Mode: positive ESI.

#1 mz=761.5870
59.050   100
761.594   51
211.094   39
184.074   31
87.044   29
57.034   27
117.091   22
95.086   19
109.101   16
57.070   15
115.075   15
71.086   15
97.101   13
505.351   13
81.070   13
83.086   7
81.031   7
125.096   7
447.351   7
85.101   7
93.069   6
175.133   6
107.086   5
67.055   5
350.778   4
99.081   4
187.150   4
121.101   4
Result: Low-mass fragments fit 109.101 C8H13+, 107.086 C8H11+, 97.101 C7H13+, 95.086 C7H11+, 93.069 C7H9+, 87.044 C4H7O2+, 85.101 C6H13+, 83.086 C6H11+, 81.070 C6H9+, 71.086 C5H11+, 59.050 C3H7O+, 57.070 C4H9+, 57.034 C3H5O+. RT 432 s.

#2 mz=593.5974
310.310   100 C20H40NO+
309.326   39 C20H41N2+
327.336   27 C20H43N2O+
593.596   8 C38H77N2O2+ (precursor)
311.313   7
236.237   2
Result: [M+H]+ of C38H76N2O2; probably CCCCCCCCCCCCCCCCCC(=O)NCCNC(=O)CCCCCCCCCCCCCCCCC or a near isomer. Likely class: Fatty Acyls. (p = 0.75). RT 440 s.
Possible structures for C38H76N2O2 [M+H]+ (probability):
CCCCCCCCCCCCCCCCCC(=O)NCCNC(=O)CCCCCCCCCCCCCCCCC: 0.75
other: 0.25

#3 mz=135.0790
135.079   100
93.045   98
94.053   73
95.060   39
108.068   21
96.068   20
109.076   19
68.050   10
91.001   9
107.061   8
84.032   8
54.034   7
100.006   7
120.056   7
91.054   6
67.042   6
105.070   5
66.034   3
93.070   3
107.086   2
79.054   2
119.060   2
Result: Precursor loses HCN to 108.068. Low-mass fragments fit 107.061 C6H7N2+, 105.070 C8H9+, 95.060 C5H7N2+, 93.045 C5H5N2+, 91.054 C7H7+, 68.050 C4H6N+. RT 436 s.

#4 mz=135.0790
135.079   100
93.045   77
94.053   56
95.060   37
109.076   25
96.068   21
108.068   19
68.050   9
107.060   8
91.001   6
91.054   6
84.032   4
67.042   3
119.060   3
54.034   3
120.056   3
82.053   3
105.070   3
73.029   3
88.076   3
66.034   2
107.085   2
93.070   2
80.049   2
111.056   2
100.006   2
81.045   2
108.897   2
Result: Precursor loses HCN to 108.068. Low-mass fragments fit 107.060 C6H7N2+, 95.060 C5H7N2+, 93.045 C5H5N2+, 91.054 C7H7+, 68.050 C4H6N+. RT 447 s.

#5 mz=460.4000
443.370   100 C30H51S+
460.398   45 C30H54NS+ (precursor)
369.351   24 C27H45+
95.085   17 C7H11+
119.086   17 C9H11+
444.369   15
121.101   9 C9H13+
81.070   7 C6H9+
149.132   7 C11H17+
123.117   6 C9H15+
201.163   5 C15H21+
367.337   5 C27H43+
109.101   4 C8H13+
263.022   4
250.213   4
64.978   4
107.085   4
88.902   4
57.070   3
Result: Ion formula probably C30H54NS+. (p = 0.81). RT 447 s.

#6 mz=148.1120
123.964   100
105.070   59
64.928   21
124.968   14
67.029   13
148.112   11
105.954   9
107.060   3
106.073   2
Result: Ion formula probably C10H14N+. The call may need more than this one scan. Much of the strong signal is not assigned to this ion. RT 448 s.

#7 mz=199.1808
74.097   100 C4H12N+
90.977   52
199.180   38 C11H23N2O+ (precursor)
100.076   31 C5H10NO+
91.054   10 C7H7+
83.086   10 C6H11+
118.040   8
159.066   7
66.034   5 C4H4N+
136.051   5
55.055   2
92.058   2
72.045   2
156.176   2
Result: Ion formula probably C11H23N2O+. (p = 0.61). RT 439 s.
Possible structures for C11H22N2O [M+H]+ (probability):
3-cyclohexyl-1,1-diethylurea, CCN(CC)C(=O)NC1CCCCC1: 0.49
other: 0.51

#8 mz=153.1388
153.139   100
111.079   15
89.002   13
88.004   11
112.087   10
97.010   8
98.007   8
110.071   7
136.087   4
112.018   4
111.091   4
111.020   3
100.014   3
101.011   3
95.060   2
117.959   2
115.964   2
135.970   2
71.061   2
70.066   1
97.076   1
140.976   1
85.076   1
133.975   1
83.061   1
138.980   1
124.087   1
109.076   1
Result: Ion formula probably C9H17N2+. Another ion of the same compound would help confirm this. RT 440 s.

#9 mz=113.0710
83.061   100 C4H7N2+
113.071   62 C5H9N2O+ (precursor)
69.045   24 C3H5N2+
71.061   16 C3H7N2+
70.065   13 C4H8N+
54.034   12 C3H4N+
72.081   9
96.081   8
95.061   8 C5H7N2+
89.002   3
85.076   3
58.066   3
98.007   3
97.076   3
60.045   2
83.086   2
Result: C5H9N2O+; most likely C5H8N2O as [M+H]+. No structure assigned. (p = 0.76). RT 441 s.

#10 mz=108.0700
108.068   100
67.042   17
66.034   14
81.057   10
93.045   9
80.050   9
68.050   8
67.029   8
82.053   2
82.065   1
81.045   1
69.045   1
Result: Low-mass fragments fit 93.045 C5H5N2+, 81.045 C4H5N2+, 80.050 C5H6N+, 68.050 C4H6N+, 67.029 C3H3N2+, 66.034 C4H4N+. RT 435 s.

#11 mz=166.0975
124.087   100 C6H10N3+
125.082   50
166.098   38 C8H12N3O+ (precursor)
122.071   26 C6H8N3+
83.061   17 C4H7N2+
148.087   8 C8H10N3+
125.071   8 C6H9N2O+
120.081   5
59.061   4 C2H7N2+
97.076   3
125.972   3
107.060   3
149.082   3
150.102   3
109.076   3
149.071   3
Result: C8H12N3O+; most likely C8H11N3O as [M+H]+. No structure assigned. (p = 0.89). RT 443 s.
Possible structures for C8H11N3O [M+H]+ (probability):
N-(2,5-dimethylpyrimidin-4-yl)acetamide, CC(=O)Nc1nc(C)ncc1C (in silico): 0.09
CC(=O)Nc1cnc(C)nc1C (in silico): 0.04
CC(=O)Nc1nc(C)cnc1C (in silico): 0.04
other: 0.83

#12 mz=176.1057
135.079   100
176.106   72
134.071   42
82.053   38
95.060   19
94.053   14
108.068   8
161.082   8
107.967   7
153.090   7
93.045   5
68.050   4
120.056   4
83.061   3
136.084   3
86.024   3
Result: Ion formula probably C9H15NNaO+. Another ion of the same compound would help confirm this. RT 431 s.

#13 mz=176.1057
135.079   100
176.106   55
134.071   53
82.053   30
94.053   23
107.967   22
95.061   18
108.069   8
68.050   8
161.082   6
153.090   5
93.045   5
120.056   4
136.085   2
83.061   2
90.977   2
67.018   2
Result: Ion formula probably C11H14NO+. The call may need more than this one scan. RT 443 s.

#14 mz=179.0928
119.049   100
137.082   66 C6H9N4+
58.066   43 C3H8N+
91.054   28
95.060   18 C5H7N2+
120.052   16
179.093   13 C8H11N4O+ (precursor)
96.056   5 C4H6N3+
138.103   5
121.065   4
110.071   4 C5H8N3+
68.050   4
92.058   4
59.073   3
122.072   3
136.087   3
Result: Ion formula C8H11N4O+; adduct and structure open. (p = 0.99). RT 435 s.

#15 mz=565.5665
282.279   100 C18H36NO+
310.310   96 C20H40NO+
309.326   33 C20H41N2+
281.295   33 C18H37N2+
299.305   25 C18H39N2O+
327.337   25 C20H43N2O+
565.566   12 C36H73N2O2+ (precursor)
311.313   8
283.282   7
Result: [M+H]+ of C36H72N2O2; probably N-[2-(hexadecanoylamino)ethyl]octadecanamide, CCCCCCCCCCCCCCCCCC(=O)NCCNC(=O)CCCCCCCCCCCCCCC or a near isomer. Likely class: Fatty Acyls. (p = 0.73). RT 444 s.
Possible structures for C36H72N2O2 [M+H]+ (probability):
N-[2-(hexadecanoylamino)ethyl]octadecanamide, CCCCCCCCCCCCCCCCCC(=O)NCCNC(=O)CCCCCCCCCCCCCCC: 0.73
other: 0.27

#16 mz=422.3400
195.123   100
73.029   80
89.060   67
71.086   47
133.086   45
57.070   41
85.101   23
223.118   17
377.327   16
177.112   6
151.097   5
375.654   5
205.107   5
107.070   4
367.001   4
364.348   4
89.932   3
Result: Low-mass fragments fit 89.060 C4H9O2+, 85.101 C6H13+, 73.029 C3H5O2+, 71.086 C5H11+, 57.070 C4H9+. RT 432 s.

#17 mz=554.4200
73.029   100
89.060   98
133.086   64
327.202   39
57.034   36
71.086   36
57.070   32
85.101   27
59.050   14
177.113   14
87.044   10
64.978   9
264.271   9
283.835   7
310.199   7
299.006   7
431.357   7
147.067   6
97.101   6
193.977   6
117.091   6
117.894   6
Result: Low-mass fragments fit 97.101 C7H13+, 89.060 C4H9O2+, 87.044 C4H7O2+, 85.101 C6H13+, 73.029 C3H5O2+, 71.086 C5H11+, 59.050 C3H7O+, 57.070 C4H9+, 57.034 C3H5O+. Tentative formulas, best first: C28H61NO7P+ (score 0.11, explains 81%). RT 442 s.

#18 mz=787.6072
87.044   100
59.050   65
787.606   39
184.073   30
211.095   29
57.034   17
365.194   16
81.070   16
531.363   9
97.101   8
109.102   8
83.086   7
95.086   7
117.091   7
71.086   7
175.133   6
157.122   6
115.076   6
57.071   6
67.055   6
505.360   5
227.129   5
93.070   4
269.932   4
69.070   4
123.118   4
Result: Ion formula probably C44H85NO8P+. The selected precursor is its M+1 isotope peak. (p = 0.57). RT 448 s.

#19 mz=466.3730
89.060   100
239.149   73 C10H23O6+
133.086   64
73.029   64 C3H5O2+
71.086   45 C5H11+
57.070   40 C4H9+
421.353   24 C23H49O6+
85.101   23 C6H13+
177.114   6
87.044   6 C4H7O2+
151.097   6 C6H15O4+
402.735   4
97.101   3
Result: C24H52NO7+; most likely C24H48O7 as [M+NH4]+. No structure assigned. Likely class: Carboxylic acids and derivatives. A better scan would help confirm this. (p = 0.80). RT 438 s.
Possible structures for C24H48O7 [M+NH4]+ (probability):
CCCCCCCCCCCCCC(=O)OCCOCCOCCOCCOCCO: 0.05
CCCCCCCCCCCCCOCCOCCOCCOCCOCCOC=O (in silico): 0.05
CCCCCCCCCCCCOCCOCCOCCOCCOCCOC(C)=O: 0.03
other: 0.87

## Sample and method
Acquired on: Q Exactive
Sample metadata: run type: blank; method: C18 positive ESI, Q Exactive
Data set: Amerindians UrbanizationGradient
